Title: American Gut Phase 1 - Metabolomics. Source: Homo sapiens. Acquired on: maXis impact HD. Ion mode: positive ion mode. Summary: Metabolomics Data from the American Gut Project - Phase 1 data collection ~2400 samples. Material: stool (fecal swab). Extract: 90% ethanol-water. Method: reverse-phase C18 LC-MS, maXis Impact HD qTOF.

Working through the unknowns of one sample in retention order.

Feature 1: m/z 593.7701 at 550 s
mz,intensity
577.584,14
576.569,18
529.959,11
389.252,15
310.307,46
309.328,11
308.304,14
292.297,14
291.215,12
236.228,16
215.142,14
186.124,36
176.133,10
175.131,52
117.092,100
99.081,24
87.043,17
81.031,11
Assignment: Small ions: 117.092 C6H13O2+, 99.081 C6H11O+.

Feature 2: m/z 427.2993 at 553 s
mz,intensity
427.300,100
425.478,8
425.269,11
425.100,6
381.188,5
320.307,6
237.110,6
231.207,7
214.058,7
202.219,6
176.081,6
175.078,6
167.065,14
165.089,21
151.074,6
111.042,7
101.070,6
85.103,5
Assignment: Small ions: 101.070 C4H9N2O+.

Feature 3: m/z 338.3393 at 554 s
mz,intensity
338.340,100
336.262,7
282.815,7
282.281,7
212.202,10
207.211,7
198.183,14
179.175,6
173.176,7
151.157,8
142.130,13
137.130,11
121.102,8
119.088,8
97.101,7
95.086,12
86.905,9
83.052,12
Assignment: Best ion formula, uncertain: C22H44NO+. This scan alone may not settle the call.

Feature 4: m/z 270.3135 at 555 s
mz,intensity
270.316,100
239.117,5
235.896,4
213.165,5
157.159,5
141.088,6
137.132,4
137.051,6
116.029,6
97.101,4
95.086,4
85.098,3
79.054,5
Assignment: Best ion formula, uncertain: C18H40N+. This scan alone may not settle the call.

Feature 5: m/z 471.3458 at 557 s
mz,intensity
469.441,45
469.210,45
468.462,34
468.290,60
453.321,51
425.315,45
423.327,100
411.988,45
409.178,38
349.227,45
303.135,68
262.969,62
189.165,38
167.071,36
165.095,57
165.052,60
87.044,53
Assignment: Best ion formula, uncertain: C30H47O4+. This scan alone may not settle the call.

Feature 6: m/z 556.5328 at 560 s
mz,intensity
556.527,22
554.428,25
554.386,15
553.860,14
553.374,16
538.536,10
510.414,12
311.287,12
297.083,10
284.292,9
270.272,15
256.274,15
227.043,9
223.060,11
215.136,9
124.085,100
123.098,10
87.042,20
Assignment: Best ion formula, uncertain: C34H70NO4+. This scan alone may not settle the call. Some main peaks are unassigned, so the spectrum may be mixed.

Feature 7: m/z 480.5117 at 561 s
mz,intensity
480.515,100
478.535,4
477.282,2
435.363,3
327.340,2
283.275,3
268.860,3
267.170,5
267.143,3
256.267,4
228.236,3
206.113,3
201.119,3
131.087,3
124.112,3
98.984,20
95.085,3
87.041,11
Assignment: Best ion formula, uncertain: C32H66NO+. This scan alone may not settle the call.

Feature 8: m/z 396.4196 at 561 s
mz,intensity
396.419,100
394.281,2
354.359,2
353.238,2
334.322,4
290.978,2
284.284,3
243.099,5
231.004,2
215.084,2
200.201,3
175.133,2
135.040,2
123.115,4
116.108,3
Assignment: Best ion formula, uncertain: C26H54NO+. This scan alone may not settle the call.

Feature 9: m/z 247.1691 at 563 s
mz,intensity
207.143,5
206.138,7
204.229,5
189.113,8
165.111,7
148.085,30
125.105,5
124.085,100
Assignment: Best ion formula, uncertain: C16H23O2+. This scan alone may not settle the call. Some main peaks are unassigned, so the spectrum may be mixed.

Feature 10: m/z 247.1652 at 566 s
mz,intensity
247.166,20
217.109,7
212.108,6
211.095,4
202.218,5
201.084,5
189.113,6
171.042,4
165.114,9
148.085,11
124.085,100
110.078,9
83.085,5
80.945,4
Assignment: Best ion formula, uncertain: C12H19N6+. This scan alone may not settle the call. Some main peaks are unassigned, so the spectrum may be mixed.

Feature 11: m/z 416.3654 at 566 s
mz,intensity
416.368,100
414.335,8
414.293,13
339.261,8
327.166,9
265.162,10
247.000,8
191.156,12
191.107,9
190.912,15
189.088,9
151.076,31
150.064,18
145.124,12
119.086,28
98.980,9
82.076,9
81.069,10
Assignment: Small ions: 119.086 C9H11+, 81.069 C6H9+.

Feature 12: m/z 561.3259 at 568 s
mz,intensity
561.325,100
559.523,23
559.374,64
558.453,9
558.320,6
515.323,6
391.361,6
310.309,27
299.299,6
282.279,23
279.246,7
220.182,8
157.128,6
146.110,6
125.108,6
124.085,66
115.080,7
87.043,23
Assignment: Small ions: 125.108 C7H13N2+, 87.043 C4H7O2+.

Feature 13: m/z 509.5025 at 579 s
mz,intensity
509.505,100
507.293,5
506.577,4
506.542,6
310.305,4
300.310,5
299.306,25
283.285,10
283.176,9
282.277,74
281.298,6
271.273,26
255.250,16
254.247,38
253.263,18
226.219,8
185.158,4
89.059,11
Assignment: [M+H]+ of C32H64N2O2; probably N-[2-(tetradecanoylamino)ethyl]hexadecanamide, CCCCCCCCCCCCCCCC(=O)NCCNC(=O)CCCCCCCCCCCCC or a near isomer. (p = 0.70).
Peak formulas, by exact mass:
  509.505 = C32H65N2O2+ (precursor)
  299.306 = C18H39N2O+
  282.277 = C18H36NO+
  271.273 = C16H35N2O+
  254.247 = C16H32NO+
  253.263 = C16H33N2+
Ranked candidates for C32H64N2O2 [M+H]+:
  N-[2-(tetradecanoylamino)ethyl]hexadecanamide, CCCCCCCCCCCCCCCC(=O)NCCNC(=O)CCCCCCCCCCCCC 0.70
  not listed 0.30

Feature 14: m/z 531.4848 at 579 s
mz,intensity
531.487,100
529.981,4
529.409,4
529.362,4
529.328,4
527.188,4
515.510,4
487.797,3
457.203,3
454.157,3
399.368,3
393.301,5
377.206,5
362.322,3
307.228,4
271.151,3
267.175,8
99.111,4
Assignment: The ion is C32H64N2NaO2+. Another ion of the same compound would help confirm this.

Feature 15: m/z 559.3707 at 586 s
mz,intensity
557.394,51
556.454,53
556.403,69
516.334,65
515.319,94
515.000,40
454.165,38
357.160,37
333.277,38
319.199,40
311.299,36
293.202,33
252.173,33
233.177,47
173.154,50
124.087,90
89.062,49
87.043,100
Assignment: Small ions: 173.154 C10H21O2+.

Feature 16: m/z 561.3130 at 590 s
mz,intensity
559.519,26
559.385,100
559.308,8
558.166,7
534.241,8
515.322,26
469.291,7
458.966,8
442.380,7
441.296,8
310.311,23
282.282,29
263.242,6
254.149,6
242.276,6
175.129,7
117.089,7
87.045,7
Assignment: Small ions: 87.045 C4H7O2+.

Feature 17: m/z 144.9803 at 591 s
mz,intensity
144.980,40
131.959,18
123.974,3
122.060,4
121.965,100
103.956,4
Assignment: Likely inorganic or metal-containing ion. (p = 0.80)

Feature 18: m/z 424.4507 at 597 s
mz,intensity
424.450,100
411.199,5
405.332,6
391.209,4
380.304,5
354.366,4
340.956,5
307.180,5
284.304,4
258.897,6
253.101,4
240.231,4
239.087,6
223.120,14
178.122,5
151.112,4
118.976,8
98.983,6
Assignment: Best ion formula, uncertain: C28H58NO+. This scan alone may not settle the call.

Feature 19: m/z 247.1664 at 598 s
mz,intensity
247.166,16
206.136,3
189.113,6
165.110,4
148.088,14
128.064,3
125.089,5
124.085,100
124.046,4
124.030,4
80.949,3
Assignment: Best ion formula, uncertain: C12H19N6+. This scan alone may not settle the call. Some main peaks are unassigned, so the spectrum may be mixed.

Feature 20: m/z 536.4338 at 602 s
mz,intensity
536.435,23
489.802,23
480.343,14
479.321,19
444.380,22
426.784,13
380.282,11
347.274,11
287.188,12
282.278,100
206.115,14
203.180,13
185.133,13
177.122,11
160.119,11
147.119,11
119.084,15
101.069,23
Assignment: No confident match or formula.

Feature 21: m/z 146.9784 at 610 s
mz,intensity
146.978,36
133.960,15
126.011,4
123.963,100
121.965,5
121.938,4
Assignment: Likely inorganic or metal-containing ion. (p = 0.80)

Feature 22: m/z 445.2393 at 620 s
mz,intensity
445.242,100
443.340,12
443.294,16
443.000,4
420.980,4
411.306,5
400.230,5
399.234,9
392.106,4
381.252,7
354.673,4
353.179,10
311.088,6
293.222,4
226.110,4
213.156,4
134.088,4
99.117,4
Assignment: Best ion formula, uncertain: C27H30FN4O+. This scan alone may not settle the call.

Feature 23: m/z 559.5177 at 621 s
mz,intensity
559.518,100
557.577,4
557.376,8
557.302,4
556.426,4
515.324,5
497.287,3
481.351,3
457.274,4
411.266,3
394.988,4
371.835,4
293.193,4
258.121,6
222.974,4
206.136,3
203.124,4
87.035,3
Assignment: Best ion formula, uncertain: C34H68N2NaO2+. Another ion of the same compound would help confirm this.

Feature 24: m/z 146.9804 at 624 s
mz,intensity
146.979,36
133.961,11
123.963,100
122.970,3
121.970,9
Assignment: Likely inorganic or metal-containing ion. (p = 0.80)

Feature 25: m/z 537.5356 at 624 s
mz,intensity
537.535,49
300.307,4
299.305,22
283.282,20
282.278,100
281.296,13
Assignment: [M+H]+ of C34H68N2O2; a weak lead is N-[2-(hexadecanoylamino)ethyl]hexadecanamide, CCCCCCCCCCCCCCCC(=O)NCCNC(=O)CCCCCCCCCCCCCCC or something close to it. Class: Fatty Acyls. (p = 0.68).
Peak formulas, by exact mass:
  537.535 = C34H69N2O2+ (precursor)
  299.305 = C18H39N2O+
  282.278 = C18H36NO+
  281.296 = C18H37N2+
Ranked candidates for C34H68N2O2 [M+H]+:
  N-[2-(hexadecanoylamino)ethyl]hexadecanamide, CCCCCCCCCCCCCCCC(=O)NCCNC(=O)CCCCCCCCCCCCCCC 0.68
  not listed 0.32
